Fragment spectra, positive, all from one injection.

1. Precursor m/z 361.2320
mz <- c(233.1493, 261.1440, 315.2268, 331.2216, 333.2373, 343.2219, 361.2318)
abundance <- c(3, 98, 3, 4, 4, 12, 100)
C20H34NaO4+; most likely C20H34O4 as [M+Na]+. No structure assigned. This ion alone may not settle the call. Estimated probability 0.77. Retention time: 14.8 min.
Annotated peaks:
- 261.1440: C14H22NaO3+
- 331.2216: C19H32NaO3+ (CH2O lost)
- 343.2219: C20H32NaO3+ (H2O lost)
- 361.2318: C20H34NaO4+ precursor

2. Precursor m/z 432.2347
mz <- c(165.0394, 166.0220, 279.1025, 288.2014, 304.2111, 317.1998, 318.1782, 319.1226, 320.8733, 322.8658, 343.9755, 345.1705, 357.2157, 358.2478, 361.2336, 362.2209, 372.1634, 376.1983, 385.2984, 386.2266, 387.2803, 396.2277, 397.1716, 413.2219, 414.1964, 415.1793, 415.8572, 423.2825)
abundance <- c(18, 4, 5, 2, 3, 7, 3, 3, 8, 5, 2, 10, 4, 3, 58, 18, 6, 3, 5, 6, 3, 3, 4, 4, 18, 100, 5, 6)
Tentative composition C24H34NO6+. This scan alone may not settle the call. Much of the strong signal is not assigned to this ion. Retention time: 14.7 min.

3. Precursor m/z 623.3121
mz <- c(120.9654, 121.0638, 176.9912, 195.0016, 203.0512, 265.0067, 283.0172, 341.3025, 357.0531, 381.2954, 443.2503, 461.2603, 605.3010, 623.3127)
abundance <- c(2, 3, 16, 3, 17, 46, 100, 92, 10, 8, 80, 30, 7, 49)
Likely the lipid LPI 18:0 (C27H53O12P, [M+Na]+). Estimated probability 0.74. Retention time: 14.7 min.
Annotated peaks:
- 176.9912: C3H7NaO5P+
- 203.0512: C6H12NaO6+
- 265.0067: C6H11NaO8P+
- 283.0172: C6H13NaO9P+
- 341.3025: C21H41O3+
- 357.0531: C9H19NaO11P+
- 443.2503: C21H41NaO6P+
- 461.2603: C21H43NaO7P+
- 605.3010: C27H51NaO11P+ (H2O lost)
- 623.3127: C27H53NaO12P+ precursor

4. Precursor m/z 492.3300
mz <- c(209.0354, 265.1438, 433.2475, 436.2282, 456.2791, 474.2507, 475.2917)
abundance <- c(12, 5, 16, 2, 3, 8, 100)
The ion is C28H46NO6+. This scan alone may not settle the call. Retention time: 14.3 min.

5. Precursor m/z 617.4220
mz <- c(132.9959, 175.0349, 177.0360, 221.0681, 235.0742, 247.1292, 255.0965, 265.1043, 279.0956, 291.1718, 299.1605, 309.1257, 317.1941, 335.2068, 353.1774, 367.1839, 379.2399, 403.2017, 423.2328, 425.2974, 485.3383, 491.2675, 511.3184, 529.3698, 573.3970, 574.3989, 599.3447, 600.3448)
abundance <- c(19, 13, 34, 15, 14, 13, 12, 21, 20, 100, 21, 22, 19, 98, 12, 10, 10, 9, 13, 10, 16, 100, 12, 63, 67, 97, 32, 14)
The ion is C33H61O10+. This scan alone may not settle the call. Much of the strong signal is not assigned to this ion. Retention time: 14.5 min.

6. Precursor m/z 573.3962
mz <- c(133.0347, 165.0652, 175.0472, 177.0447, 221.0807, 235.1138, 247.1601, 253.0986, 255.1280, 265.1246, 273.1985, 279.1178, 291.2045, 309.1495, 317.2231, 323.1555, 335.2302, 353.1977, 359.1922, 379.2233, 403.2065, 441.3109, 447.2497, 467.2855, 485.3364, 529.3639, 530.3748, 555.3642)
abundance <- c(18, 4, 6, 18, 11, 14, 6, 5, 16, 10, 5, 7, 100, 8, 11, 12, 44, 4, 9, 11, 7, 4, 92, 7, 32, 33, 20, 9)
Tentative composition C31H57O9+. This scan alone may not settle the call. Much of the strong signal is not assigned to this ion. Retention time: 14.8 min.

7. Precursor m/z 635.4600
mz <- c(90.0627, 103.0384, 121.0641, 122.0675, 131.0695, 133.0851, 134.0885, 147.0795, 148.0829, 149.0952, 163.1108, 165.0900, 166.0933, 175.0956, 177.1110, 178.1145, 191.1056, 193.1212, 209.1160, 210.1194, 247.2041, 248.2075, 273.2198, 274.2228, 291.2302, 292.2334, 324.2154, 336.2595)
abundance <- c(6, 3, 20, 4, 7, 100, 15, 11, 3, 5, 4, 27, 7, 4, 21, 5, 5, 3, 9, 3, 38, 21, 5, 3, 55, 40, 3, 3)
Fragments with one fitting formula: 133.0851 C6H13O3+, 131.0695 C6H11O3+, 121.0641 C8H9O+. Often a marker: 133.0851 (polyethylene glycol unit); isomers are possible. Formula candidates: C36H63N2O7+ (89% of fragment height). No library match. Retention time: 14.8 min.

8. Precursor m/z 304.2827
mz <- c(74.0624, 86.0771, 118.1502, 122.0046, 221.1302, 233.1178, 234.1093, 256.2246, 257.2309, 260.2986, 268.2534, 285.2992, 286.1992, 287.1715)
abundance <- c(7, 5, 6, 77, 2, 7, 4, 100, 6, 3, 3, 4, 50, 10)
Tentative composition C17H38NO3+. Retention time: 14.9 min.

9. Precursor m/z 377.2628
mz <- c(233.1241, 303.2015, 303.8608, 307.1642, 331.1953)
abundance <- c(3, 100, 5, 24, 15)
Tentative composition C21H38NaO4+. This scan alone may not settle the call. Much of the strong signal is not assigned to this ion. Retention time: 15.0 min.

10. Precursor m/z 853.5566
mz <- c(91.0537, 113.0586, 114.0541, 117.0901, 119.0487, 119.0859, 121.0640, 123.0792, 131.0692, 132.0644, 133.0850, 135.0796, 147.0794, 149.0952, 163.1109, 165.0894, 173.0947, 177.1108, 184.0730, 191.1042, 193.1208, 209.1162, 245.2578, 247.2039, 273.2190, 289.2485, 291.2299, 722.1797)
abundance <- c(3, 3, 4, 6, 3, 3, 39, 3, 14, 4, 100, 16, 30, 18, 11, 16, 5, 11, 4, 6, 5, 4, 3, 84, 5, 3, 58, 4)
Fragments with one fitting formula: 163.1109 C11H15O+, 149.0952 C10H13O+, 135.0796 C9H11O+, 133.0850 C6H13O3+, 121.0640 C8H9O+. Often a marker: 133.0850 (polyethylene glycol unit); isomers are possible. No confident formula. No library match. Retention time: 14.7 min.

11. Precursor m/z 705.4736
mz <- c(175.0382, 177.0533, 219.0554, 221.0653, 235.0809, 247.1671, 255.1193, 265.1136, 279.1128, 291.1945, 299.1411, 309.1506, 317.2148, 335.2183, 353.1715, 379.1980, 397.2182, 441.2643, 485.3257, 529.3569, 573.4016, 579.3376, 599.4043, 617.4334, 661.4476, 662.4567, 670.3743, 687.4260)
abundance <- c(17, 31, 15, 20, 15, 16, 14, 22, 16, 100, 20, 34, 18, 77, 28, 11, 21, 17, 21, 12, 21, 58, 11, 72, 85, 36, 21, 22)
C37H69O12+; most likely C37H68O12 as [M+H]+. No structure assigned. This scan alone may not settle the call. Estimated probability 0.76. Retention time: 14.4 min.
Annotated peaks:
- 175.0382: C10H7O3+
- 177.0533: C10H9O3+
- 235.0809: C9H15O7+
- 247.1671: C16H23O2+
- 291.1945: C18H27O3+
- 299.1411: C22H19O+
- 335.2183: C20H31O4+
- 353.1715: C22H25O4+
- 441.2643: C20H41O10+
- 529.3569: C25H53O11+
- 661.4476: C35H65O11+ (C2H4O lost)
Candidates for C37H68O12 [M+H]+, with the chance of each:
- CCCCCCCCCc1ccc(OCCOCCOCCOCCOCCOCCOCCOCCOCCOCCOCCO)cc1, p=0.38
- other, p=0.62

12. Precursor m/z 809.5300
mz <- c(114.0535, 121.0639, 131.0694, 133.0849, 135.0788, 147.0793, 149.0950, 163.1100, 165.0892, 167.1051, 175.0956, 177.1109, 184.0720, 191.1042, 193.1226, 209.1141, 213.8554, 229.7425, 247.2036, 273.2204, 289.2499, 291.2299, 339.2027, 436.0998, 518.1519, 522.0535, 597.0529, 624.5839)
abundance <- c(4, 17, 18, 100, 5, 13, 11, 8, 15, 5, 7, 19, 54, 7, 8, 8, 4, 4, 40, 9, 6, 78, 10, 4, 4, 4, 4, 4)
Fragments with one fitting formula: 149.0950 C10H13O+, 131.0694 C6H11O3+. No confident formula. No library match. Retention time: 14.8 min.

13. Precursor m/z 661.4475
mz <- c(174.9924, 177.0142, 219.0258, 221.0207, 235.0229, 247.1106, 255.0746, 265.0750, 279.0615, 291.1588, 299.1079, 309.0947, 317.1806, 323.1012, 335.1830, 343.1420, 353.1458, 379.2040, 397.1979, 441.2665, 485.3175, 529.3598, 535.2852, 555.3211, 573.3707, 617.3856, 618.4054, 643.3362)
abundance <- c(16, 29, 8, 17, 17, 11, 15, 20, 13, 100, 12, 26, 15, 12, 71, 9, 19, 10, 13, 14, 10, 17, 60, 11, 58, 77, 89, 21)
Tentative composition C35H65O11+. This scan alone may not settle the call. Much of the strong signal is not assigned to this ion. Retention time: 14.4 min.

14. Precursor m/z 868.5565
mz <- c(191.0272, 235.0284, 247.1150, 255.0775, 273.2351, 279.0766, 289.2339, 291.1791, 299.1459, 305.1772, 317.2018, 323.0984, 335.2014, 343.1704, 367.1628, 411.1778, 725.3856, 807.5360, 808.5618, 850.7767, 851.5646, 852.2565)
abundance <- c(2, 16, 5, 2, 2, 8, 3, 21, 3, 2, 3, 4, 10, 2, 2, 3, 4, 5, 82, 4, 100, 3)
The ion is C43H82NO16+. This scan alone may not settle the call. Retention time: 14.9 min.

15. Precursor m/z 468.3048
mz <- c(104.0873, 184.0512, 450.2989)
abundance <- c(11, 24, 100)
The ion is C22H47NO7P+. This scan alone may not settle the call. Retention time: 14.2 min.

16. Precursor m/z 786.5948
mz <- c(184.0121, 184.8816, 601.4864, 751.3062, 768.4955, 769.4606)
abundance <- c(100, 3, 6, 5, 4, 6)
Tentative composition C44H85NO8P+. Likely class: Glycerophospholipids. Estimated probability 0.70. Retention time: 14.6 min.

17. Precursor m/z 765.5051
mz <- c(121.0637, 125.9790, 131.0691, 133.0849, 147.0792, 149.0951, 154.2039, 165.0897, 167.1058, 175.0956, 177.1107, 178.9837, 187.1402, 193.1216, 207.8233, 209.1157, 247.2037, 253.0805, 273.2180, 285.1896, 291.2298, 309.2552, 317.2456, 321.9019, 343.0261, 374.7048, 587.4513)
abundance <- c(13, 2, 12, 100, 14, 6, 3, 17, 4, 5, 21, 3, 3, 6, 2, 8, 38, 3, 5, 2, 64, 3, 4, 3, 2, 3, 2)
Tentative composition C38H73N2O13+. Estimated probability 0.56. Retention time: 14.8 min.
Annotated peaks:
- 121.0637: C8H9O+
- 131.0691: C6H11O3+
- 133.0849: C6H13O3+
- 147.0792: C10H11O+
- 149.0951: C10H13O+
- 165.0897: C10H13O2+
- 175.0956: C8H15O4+
- 177.1107: C8H17O4+
- 193.1216: C12H17O2+
- 209.1157: C12H17O3+
- 247.2037: C17H27O+
- 273.2180: C19H29O+
- 291.2298: C19H31O2+

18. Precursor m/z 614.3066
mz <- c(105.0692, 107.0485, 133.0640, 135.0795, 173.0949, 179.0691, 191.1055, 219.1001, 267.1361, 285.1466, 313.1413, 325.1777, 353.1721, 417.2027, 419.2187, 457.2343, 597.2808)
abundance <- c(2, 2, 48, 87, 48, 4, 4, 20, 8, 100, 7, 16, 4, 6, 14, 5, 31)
Tentatively CC(C)(c1ccc(OCC(O)COc2ccc(Cc3ccc(OCC4CO4)cc3)cc2)cc1)c1ccc(OCC2CO2)cc1 or a related isomer (C37H40O7, [M+NH4]+). Estimated probability 0.51. Retention time: 14.7 min.
Annotated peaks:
- 133.0640: C9H9O+
- 135.0795: C9H11O+
- 173.0949: C12H13O+
- 191.1055: C12H15O2+
- 219.1001: C13H15O3+
- 267.1361: C18H19O2+
- 285.1466: C18H21O3+
- 313.1413: C19H21O4+
- 325.1777: C21H25O3+
- 417.2027: C27H29O4+
- 419.2187: C27H31O4+
- 457.2343: C30H33O4+
- 597.2808: C37H41O7+ (NH3 lost)

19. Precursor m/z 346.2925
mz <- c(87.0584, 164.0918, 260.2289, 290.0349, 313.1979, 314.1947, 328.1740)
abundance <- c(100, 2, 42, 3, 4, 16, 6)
Tentative composition C19H40NO4+. This scan alone may not settle the call. Much of the strong signal is not assigned to this ion. Retention time: 14.2 min.

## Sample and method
Organism or sample type: Homo sapiens
MS platform: LTQ Orbitrap Velos
Preparation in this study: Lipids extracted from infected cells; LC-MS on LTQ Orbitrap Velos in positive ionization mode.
Time: 0 h post-infection
Method: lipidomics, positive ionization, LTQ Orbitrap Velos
Dose: MOI 5
Material: cells
Strain: 2B4
Treatment: mock infection
Title: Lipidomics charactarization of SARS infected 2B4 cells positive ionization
